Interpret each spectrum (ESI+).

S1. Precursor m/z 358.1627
> 25 % at m/z 132.1021 [C6H14NO2+],181.0610 [C8H9N2O3+],209.0560 [C9H9N2O4+],226.1188 [C10H16N3O3+],227.0666 [C9H11N2O5+],247.1292 [C10H19N2O5+],294.1453 [C14H20N3O4+ loss of CH2O2 + H2O],312.1558 [C14H22N3O5+ loss of CH2O2].
≤ 25 % at m/z 238.1078 [C12H16NO4+],266.1504 [C13H20N3O3+ loss of C2H4O4].
Assignment: Ion C15H24N3O7+, likely [M+H]+ of C15H23N3O7; structure open. Estimated probability 0.80. Elutes at 2.0 min.

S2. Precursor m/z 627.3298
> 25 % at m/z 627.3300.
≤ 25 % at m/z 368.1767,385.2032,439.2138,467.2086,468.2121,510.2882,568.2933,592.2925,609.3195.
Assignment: Precursor loses H2O to 609.3195, H2O + NH3 to 592.2925. No confident formula. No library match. Elutes at 2.0 min.

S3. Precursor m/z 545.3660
> 25 % at m/z 267.1343 [C13H19N2O4+],385.2451 [C18H33N4O5+],427.2557 [C20H35N4O6+],545.3663 [precursor].
≤ 25 % at m/z 201.1236 [C9H17N2O3+],243.1343 [C11H19N2O4+],303.2394 [C14H31N4O3+],345.2502 [C16H33N4O4+],367.2346 [C18H31N4O4+],386.2484.
Assignment: Tentatively CC(=O)N(O)CCCCCNC(=O)CCC(=O)NCCCCCNC(=O)CCC(=O)N(O)CCCCCN or a related isomer (C25H48N6O7, [M+H]+). Estimated probability 0.52. Elutes at 2.1 min.
Structure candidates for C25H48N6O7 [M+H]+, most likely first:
  CC(=O)N(O)CCCCCNC(=O)CCC(=O)NCCCCCNC(=O)CCC(=O)N(O)CCCCCN (0.28)
  CC(=O)N(O)CCCCCNC(=O)CCC(=O)N(O)CCCCCNC(=O)CCC(=O)NCCCCCN (0.12)
  not listed (0.60)

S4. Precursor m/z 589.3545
> 25 % at m/z 201.1237 [C9H17N2O3+],227.1395 [C11H19N2O3+],243.1345 [C11H19N2O4+],347.2296 [C15H31N4O5+].
≤ 25 % at m/z 185.1286 [C9H17N2O2+],229.1187 [C10H17N2O4+],348.2331,361.2450 [C16H33N4O5+],363.2247 [C15H31N4O6+],385.2459 [C18H33N4O5+].
Assignment: Ion C26H49N6O9+, likely [M+H]+ of C26H48N6O9; structure open. Estimated probability 0.85. Elutes at 2.2 min.
Structure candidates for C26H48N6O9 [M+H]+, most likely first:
  CC(=O)N(O)CCCCCNC(=O)CCC(=O)N(O)CCCCCNC(=O)CCC(=O)N(O)CCCCCNC=O (0.27)
  CC(=O)NCCCCN(O)C(=O)CCC(=O)NCCCCCN(O)C(=O)CCC(=O)NCCCCCN(O)C(C)=O (in silico) (0.07)
  not listed (0.66)

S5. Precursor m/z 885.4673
> 25 % at m/z 201.1235 [C9H17N2O3+],243.1343 [C11H19N2O4+],427.2559,443.2509,669.3826.
≤ 25 % at m/z 227.1394 [C11H19N2O3+],389.1923,409.2450,639.3716 [C29H55N2O13+],831.4352 [C37H63N6O15+ loss of 3 H2O].
Assignment: Ion C37H69N6O18+, likely [M+H]+ of C37H68N6O18; structure open. Estimated probability 0.78. Elutes at 2.2 min.
Structure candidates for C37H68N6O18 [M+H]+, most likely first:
  CC(=O)N(O)CCCCCNC(=O)CCC(=O)N(O)CCCCCNC(=O)CCC(=O)N(O)CCCCCNCC1(O)OC(CO)C(OC2OC(CO)C(O)C(O)C2O)C1O (in silico) (0.10)
  CC(=O)N(O)CCCCCNC(=O)CCC(=O)N(O)CCCCCNC(=O)CCC(=O)N(O)CCCCCNCC1(O)OC(CO)C(O)C1OC1OC(CO)C(O)C(O)C1O (in silico) (0.03)
  not listed (0.87)

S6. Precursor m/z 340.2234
> 25 % at m/z 167.1545 [C10H19N2+],195.1494 [C11H19N2O+],223.1445 [C12H19N2O2+],243.1707 [C12H23N2O3+ loss of C5H7NO].
≤ 25 % at m/z 168.1578,196.1528,197.1287 [C10H17N2O2+],224.1480,243.1345 [C11H19N2O4+ loss of C6H11N],340.2236 [precursor].
Assignment: Tentative composition C17H30N3O4+. Estimated probability 0.78. Elutes at 2.2 min.

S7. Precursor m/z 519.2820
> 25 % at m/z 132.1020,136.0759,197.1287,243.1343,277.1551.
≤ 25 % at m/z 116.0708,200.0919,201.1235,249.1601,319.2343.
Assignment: Fragments with one fitting formula: 136.0759 C8H10NO+, 132.1020 C6H14NO2+, 116.0708 C5H10NO2+. Formula candidates: C26H39N4O7+, score 0.24. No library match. Elutes at 2.2 min.

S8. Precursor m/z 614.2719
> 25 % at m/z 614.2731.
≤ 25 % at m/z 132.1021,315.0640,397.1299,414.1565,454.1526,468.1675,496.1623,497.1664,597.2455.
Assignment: Precursor loses NH3 to 597.2455. Fragments with one fitting formula: 132.1021 C6H14NO2+. Formula candidates: C31H40N3O10+, score 0.28. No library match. Elutes at 2.2 min.

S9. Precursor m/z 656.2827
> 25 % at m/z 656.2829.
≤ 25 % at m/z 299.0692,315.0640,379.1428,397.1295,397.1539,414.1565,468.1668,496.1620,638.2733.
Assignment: Precursor loses H2O to 638.2733. Formula candidates: C33H42N3O11+, score 0.09. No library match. Elutes at 2.2 min.

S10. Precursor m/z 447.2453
> 25 % at m/z 201.1235 [C9H17N2O3+],243.1342 [C11H19N2O4+].
≤ 25 % at m/z 100.0758 [C5H10NO+],102.0915 [C5H12NO+],144.1021 [C7H14NO2+],165.1024 [C9H13N2O+],202.1269,205.1186,244.1379,287.1241.
Assignment: Tentative composition C19H35N4O8+. This scan alone may not settle the call. Estimated probability 0.72. Elutes at 2.2 min.

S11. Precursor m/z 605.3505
> 25 % at m/z 201.1235 [C9H17N2O3+],243.1342 [C11H19N2O4+],363.2242 [C15H31N4O6+].
≤ 25 % at m/z 165.1024 [C9H13N2O+],202.1270,244.1377,361.2450 [C16H33N4O5+],364.2274,401.2400,443.2505 [C20H35N4O7+].
Assignment: Ion C26H49N6O10+, likely [M+H]+ of C26H48N6O10; structure open. Class: Fatty Acyls. Estimated probability 0.99. Elutes at 2.3 min.
Structure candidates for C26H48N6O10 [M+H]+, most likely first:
  CC(=O)N(O)CCCCCNC(=O)CCC(=O)N(O)CCCCCNC(=O)CCC(=O)N(O)CCCCCNC(=O)O (0.11)
  not listed (0.89)

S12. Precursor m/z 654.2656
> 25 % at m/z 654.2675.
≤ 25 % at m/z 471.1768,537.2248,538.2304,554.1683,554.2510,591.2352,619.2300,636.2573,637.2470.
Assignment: Precursor loses H2O to 636.2573, H2O + NH3 to 619.2300. Formula candidates: C33H40N3O11+, score 0.69. The first would be C33H39N3O11 as [M+H]+. If C33H40N3O11+: fragments: 636.2573 C33H38N3O10+, 619.2300 C33H35N2O10+, 591.2352 C32H35N2O9+, 554.2510 C29H36N3O8+, 537.2248 C29H33N2O8+, 471.1768 C24H27N2O8+. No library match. Elutes at 2.3 min.

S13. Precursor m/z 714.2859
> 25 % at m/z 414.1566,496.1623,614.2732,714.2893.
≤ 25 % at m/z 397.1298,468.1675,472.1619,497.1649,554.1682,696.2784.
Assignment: Formula candidates: C35H44N3O13+, score 0.13. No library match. Elutes at 2.3 min.

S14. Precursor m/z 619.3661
> 25 % at m/z 201.1236 [C9H17N2O3+],243.1344 [C11H19N2O4+],377.2401 [C16H33N4O6+].
≤ 25 % at m/z 177.1236 [C7H17N2O3+],244.1380,301.1393 [C13H21N2O6+],401.2401,443.2503 [C20H35N4O7+],519.3500 [C23H47N6O7+],619.3632 [precursor].
Assignment: Tentatively CC(=O)N(O)CCCCCNC(=O)CCC(=O)N(O)CCCCCN(O)C(=O)CCC(=O)NCCCCCN(O)C(C)=O or a related isomer (C27H50N6O10, [M+H]+). Estimated probability 0.52. Elutes at 2.4 min.

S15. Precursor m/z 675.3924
> 25 % at m/z 201.1234 [C9H17N2O3+],227.1393 [C11H19N2O3+],243.1343 [C11H19N2O4+],303.2395 [C14H31N4O3+],433.2664 [C19H37N4O7+].
≤ 25 % at m/z 361.2447 [C16H33N4O5+],427.2560,443.2869,449.2605 [C19H37N4O8+],675.3910 [precursor].
Assignment: Ion C30H55N6O11+, likely [M+H]+ of C30H54N6O11; structure open. Estimated probability 0.87. Elutes at 2.4 min.

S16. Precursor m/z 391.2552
> 25 % at m/z 102.0915 [C5H12NO+],120.0810 [C8H10N+],149.0237 [C8H5O3+],166.0866 [C9H12NO2+],191.1393 [C8H19N2O3+],201.1236 [C9H17N2O3+],391.2558 [precursor].
≤ 25 % at m/z 116.0708 [C5H10NO2+],165.1024 [C9H13N2O+],263.1398 [C14H19N2O3+].
Assignment: Tentative composition C17H35N4O6+. Possibly formed in the source. Estimated probability 0.83. Elutes at 2.4 min.

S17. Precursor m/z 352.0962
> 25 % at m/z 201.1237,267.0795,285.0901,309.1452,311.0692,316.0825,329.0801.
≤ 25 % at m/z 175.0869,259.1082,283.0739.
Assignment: No confident formula. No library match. Elutes at 2.4 min.

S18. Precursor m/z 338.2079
> 25 % at m/z 167.1545 [C10H19N2+],195.1495 [C11H19N2O+],223.1445 [C12H19N2O2+].
≤ 25 % at m/z 128.0708 [C6H10NO2+],168.1578,196.1529,224.1481,241.1550 [C12H21N2O3+ loss of C5H7NO],338.2078 [precursor].
Assignment: Ion C17H28N3O4+, likely [M+H]+ of C17H27N3O4; structure open. Estimated probability 0.89. Elutes at 2.5 min.

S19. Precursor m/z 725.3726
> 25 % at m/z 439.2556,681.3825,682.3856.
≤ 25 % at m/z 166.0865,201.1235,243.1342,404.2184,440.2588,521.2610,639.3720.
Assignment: Precursor loses CO2 to 681.3825. No confident formula. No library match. Elutes at 2.5 min.

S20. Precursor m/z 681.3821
> 25 % at m/z 439.2558,681.3826 [precursor].
≤ 25 % at m/z 166.0865 [C9H12NO2+],184.0971 [C9H14NO3+],201.1236 [C9H17N2O3+],243.1344 [C11H19N2O4+],404.2185 [C21H30N3O5+],440.2590,521.2612 [C25H37N4O8+],639.3723 [C30H51N6O9+ loss of C2H2O].
Assignment: Ion C32H53N6O10+, likely [M+H]+ of C32H52N6O10; structure open. Estimated probability 0.76. Elutes at 2.5 min.

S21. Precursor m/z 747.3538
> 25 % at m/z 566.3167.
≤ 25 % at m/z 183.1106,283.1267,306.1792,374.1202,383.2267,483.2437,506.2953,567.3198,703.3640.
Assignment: Precursor loses CO2 to 703.3640. Formula candidates: C34H55N2O16+, score 0.16. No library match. Elutes at 2.5 min.

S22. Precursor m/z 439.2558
> 25 % at m/z 439.2558 [precursor].
≤ 25 % at m/z 100.0394 [C4H6NO2+],102.0916 [C5H12NO+],154.0866 [C8H12NO2+],159.0280 [C4H5N3O4+•],160.0314,184.0972 [C9H14NO3+],201.1236 [C9H17N2O3+],213.1237 [C10H17N2O3+],321.1458 [C16H21N2O5+].
Assignment: Tentative composition C21H35N4O6+. Estimated probability 0.64. Elutes at 2.5 min.

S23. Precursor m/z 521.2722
> 25 % at m/z 364.1984 [C17H26N5O4+],477.2827 [C23H37N6O5+ loss of CO2].
≤ 25 % at m/z 141.1025 [C7H13N2O+],183.1243 [C8H15N4O+],301.1665 [C16H21N4O2+],329.1610,418.2348 [C22H32N3O5+],460.2559 [C23H34N5O5+ loss of CH3NO2],478.2857,521.2720 [precursor].
Assignment: Tentative composition C24H37N6O7+. Estimated probability 0.60. Elutes at 2.5 min.

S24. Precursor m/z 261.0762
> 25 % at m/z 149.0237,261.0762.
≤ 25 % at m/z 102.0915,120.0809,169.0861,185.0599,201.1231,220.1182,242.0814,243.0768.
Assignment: Fragments with one fitting formula: 102.0915 C5H12NO+. No confident formula. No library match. Elutes at 2.6 min.

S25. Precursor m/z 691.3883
> 25 % at m/z 137.0460 [C5H5N4O+],201.1236 [C9H17N2O3+],243.1344 [C11H19N2O4+],249.1449 [C10H21N2O5+],261.0762 [C14H13O5+],279.0868 [C14H15O6+],449.2613 [C19H37N4O8+].
≤ 25 % at m/z 319.2346 [C14H31N4O4+],443.2504,450.2645.
Assignment: Tentative composition C30H55N6O12+. Estimated probability 0.71. Elutes at 2.6 min.

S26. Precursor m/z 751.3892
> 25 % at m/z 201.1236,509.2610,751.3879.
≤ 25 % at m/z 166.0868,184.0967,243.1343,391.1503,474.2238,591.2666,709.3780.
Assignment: Precursor loses C2H2O to 709.3780. Fragments with one fitting formula: 166.0868 C9H12NO2+. No confident formula. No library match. Elutes at 2.6 min.

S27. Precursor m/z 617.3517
> 25 % at m/z 201.1236 [C9H17N2O3+],217.1187 [C9H17N2O4+],401.2399,417.2350 [C18H33N4O7+].
≤ 25 % at m/z 181.0974 [C9H13N2O2+],199.1080 [C9H15N2O3+],283.1289 [C13H19N2O5+],399.2245,599.3405 [C27H47N6O9+ loss of H2O],617.3518 [precursor].
Assignment: Tentatively O=C1CCC(=O)N(O)CCCCCNC(=O)CCC(=O)N(O)CCCCCN(O)C(=O)CCC(=O)N(O)CCCCCN1 or a related isomer (C27H48N6O10, [M+H]+). Class: Macrolactams. Estimated probability 0.52. Elutes at 2.6 min.

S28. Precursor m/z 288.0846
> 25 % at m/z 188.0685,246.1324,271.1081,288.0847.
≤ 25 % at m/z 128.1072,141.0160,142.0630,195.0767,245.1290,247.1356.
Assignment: Composition C13H15NNaO5+; not identified further. This scan alone may not settle the call. Elutes at 2.7 min.

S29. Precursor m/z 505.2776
> 25 % at m/z 175.1192 [C6H15N4O2+],259.1809 [C16H23N2O+],461.2877 [C23H37N6O4+ loss of CO2].
≤ 25 % at m/z 146.0966 [C10H12N+],158.0926 [C6H12N3O2+],287.1757 [C17H23N2O2+],331.1767 [C17H23N4O3+],400.2356 [C21H30N5O3+],444.2610 [C23H34N5O4+ loss of CH3NO2],462.2906.
Assignment: Ion C24H37N6O6+, likely [M+H]+ of C24H36N6O6; structure open. Estimated probability 0.88. Elutes at 2.7 min.

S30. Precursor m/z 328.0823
> 25 % at m/z 158.0967,184.0971,194.0966 [C14H12N+],210.0916 [C14H12NO+],212.0919,282.0764 [C16H12NO4+ loss of CH2O2],300.0870 [C16H14NO5+ loss of CO],310.0714 [C17H12NO5+ loss of H2O],311.1602,328.0820 [precursor].
Assignment: Ion C17H14NO6+, likely [M+H]+ of C17H13NO6; structure open. Estimated probability 0.87. Elutes at 2.7 min.

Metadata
Sample origin: Streptomyces sp. BK022
Mass spectrometer: Q Exactive
Study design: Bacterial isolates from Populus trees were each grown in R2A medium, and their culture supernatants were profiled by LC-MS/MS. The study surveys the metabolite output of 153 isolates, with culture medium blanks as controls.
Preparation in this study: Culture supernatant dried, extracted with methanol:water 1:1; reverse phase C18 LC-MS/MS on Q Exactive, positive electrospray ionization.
Strain: Streptomyces sp. BK022
Material: culture supernatant
Medium: R2A
Method: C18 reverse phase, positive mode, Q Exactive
Extract: methanol-water (1:1)
Data set: Populus trees 153 microbial isolates
